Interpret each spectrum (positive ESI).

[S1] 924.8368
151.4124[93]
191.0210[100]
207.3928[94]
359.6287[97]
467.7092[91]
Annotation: Ion formula probably C60H110NO5+. This ion alone may not settle the call. Elutes at 21.3 min. CE 30.

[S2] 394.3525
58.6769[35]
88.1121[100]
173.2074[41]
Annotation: Ion formula probably C21H48NO5+. A better scan would help confirm this. Elutes at 21.3 min. CE 30.

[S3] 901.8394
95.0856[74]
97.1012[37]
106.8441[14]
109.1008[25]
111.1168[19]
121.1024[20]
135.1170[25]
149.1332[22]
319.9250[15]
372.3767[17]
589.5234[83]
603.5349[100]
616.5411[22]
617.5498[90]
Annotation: Ion formula probably C58H110NO5+. Elutes at 21.3 min. CE 30.

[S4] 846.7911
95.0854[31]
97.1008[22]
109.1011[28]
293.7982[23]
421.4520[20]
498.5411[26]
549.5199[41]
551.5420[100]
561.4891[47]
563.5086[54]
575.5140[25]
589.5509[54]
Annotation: Ion formula probably C54H104NO5+. A better scan would help confirm this. Elutes at 21.4 min. CE 30.

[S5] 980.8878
105.0697[13] C8H9+
107.0860[10] C8H11+
109.1011[22] C8H13+
111.0438[100] C6H7O2+
111.1179[8]
117.0701[17] C9H9+
119.0855[14] C9H11+
121.1007[8] C9H13+
123.1164[9] C9H15+
131.0853[15] C10H11+
135.1174[8] C10H15+
145.1011[11] C11H13+
161.1329[11] C12H17+
173.1335[7]
182.0330[6]
199.1485[8] C15H19+
201.1644[19] C15H21+
267.2693[14]
285.2225[12]
339.2896[13] C21H39O3+
377.3048[23] C24H41O3+
395.3140[12] C24H43O4+
413.3290[8]
661.6101[64] C43H81O4+
679.5842[45] C42H79O6+
680.5891[8]
945.8737[7]
Annotation: Tentatively CCCCCCCCCCCCCCCCCC(=O)OCC(O)C1OCC(OC(=O)CCCCCCCCCCCCCCCCC)C1OC(=O)CCCCCCCCCCCCCCCCC or a related isomer (C60H114O8, [M+NH4]+). A better scan would help confirm this. The spectrum may be mixed. Elutes at 21.4 min. CE 30.
Candidates for C60H114O8 [M+NH4]+, with the chance of each: Sorbitan tristearate, CCCCCCCCCCCCCCCCCC(=O)OCC(OC(=O)CCCCCCCCCCCCCCCCC)C1OCC(O)C1OC(=O)CCCCCCCCCCCCCCCCC, p=0.30; CCCCCCCCCCCCCCCCCC(=O)OC(CO)C1OCC(OC(=O)CCCCCCCCCCCCCCCCC)C1OC(=O)CCCCCCCCCCCCCCCCC, p=0.05; CCCCCCCCCCCCCCCCCC(=O)OCC(O)C1OCC(OC(=O)CCCCCCCCCCCCCCCCC)C1OC(=O)CCCCCCCCCCCCCCCCC, p=0.03; CCCCCCCCCCCCCCCCCC(=O)OCC(OC(=O)CCCCCCCCCCCCCCCCC)C1OCC(OC(=O)CCCCCCCCCCCCCCCCC)C1O, p=0.03; something else, p=0.59

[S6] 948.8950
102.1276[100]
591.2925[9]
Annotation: The ion is C60H118NO6+. A better scan would help confirm this. Elutes at 21.4 min. CE 30.

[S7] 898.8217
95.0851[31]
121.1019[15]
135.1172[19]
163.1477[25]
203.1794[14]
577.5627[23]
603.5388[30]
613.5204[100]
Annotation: Ion formula probably C56H109NNaO5+. This ion alone may not settle the call. Elutes at 21.4 min. CE 30.

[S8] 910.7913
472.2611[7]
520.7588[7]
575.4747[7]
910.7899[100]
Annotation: Ion formula probably C57H106NaO6+. What was isolated is the M+1 isotope of that ion. Elutes at 21.4 min. CE 30.

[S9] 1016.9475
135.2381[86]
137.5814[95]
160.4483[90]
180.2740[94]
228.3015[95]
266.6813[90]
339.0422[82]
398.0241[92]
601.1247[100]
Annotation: Ion formula probably C65H124NO6+. What was isolated is the M+2 isotope of that ion. Elutes at 21.4 min. CE 30.

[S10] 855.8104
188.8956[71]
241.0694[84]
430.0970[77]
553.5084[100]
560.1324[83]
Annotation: Ion formula probably C52H107N2O6+. This ion alone may not settle the call. Elutes at 21.4 min. CE 30.

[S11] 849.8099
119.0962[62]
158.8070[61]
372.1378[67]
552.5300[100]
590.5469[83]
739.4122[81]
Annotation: Ion formula probably C54H106NO5+. What was isolated is the M+1 isotope of that ion. Elutes at 21.4 min. CE 30.

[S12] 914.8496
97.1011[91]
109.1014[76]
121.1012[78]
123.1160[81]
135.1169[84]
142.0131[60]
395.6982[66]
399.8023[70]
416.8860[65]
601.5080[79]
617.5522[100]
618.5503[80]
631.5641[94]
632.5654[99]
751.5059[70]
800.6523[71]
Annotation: Ion formula probably C59H112NO5+. A better scan would help confirm this. Elutes at 21.4 min. CE 30.

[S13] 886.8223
93.9765[8]
95.0854[34] C7H11+
97.1012[23] C7H13+
109.1013[22] C8H13+
111.1167[19] C8H15+
121.1006[10] C9H13+
123.1169[10] C9H15+
135.1170[22] C10H15+
183.1429[8]
195.1198[10]
224.9236[8]
233.2273[10]
274.7108[8]
575.5065[51]
589.4156[8]
589.5106[44]
602.5350[13]
603.5322[100] C39H71O4+
604.5444[10]
617.5397[8]
Annotation: Ion C57H108NO5+, likely [M+NH4]+ of C57H104O5; structure open. Elutes at 21.4 min. CE 30.

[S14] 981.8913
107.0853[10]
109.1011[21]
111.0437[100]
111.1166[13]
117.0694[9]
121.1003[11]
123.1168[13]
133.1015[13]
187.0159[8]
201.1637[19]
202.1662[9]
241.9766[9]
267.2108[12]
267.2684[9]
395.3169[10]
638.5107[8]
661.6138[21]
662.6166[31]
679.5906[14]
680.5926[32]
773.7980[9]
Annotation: Tentatively CCCCCCCCCCCCCCCCCC(=O)OCC(O)C1OCC(OC(=O)CCCCCCCCCCCCCCCCC)C1OC(=O)CCCCCCCCCCCCCCCCC or a related isomer (C60H114O8, [M+NH4]+). What was isolated is the M+1 isotope of that ion. Elutes at 21.4 min. CE 30.

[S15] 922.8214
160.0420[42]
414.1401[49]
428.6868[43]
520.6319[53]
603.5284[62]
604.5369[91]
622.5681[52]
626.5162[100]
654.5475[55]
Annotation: Ion formula probably C58H109NNaO5+. This ion alone may not settle the call. The spectrum may be mixed. Elutes at 21.4 min. CE 30.

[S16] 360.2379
52.9133[30]
59.0298[28]
88.1120[100] C5H14N+
314.2699[32]
Annotation: Ion formula probably C18H34NO6+. A better scan would help confirm this. Elutes at 21.4 min. CE 30.

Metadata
Organism: Caenorhabditis elegans
MS platform: Thermo Orbitrap ID-X Tribrid
Run details: genotype: osm-8(dr170) mutant; method: positive mode lipidomics, C18; medium: NGM plates with OP50, 51 mM NaCl; material: whole worms (day 1 adults); time: day 1 adult; chromatography: Reversed phase; Thermo Accucore Vanquish C18+ UHPLC (100 x 2.1mm, 1.5um)
Study: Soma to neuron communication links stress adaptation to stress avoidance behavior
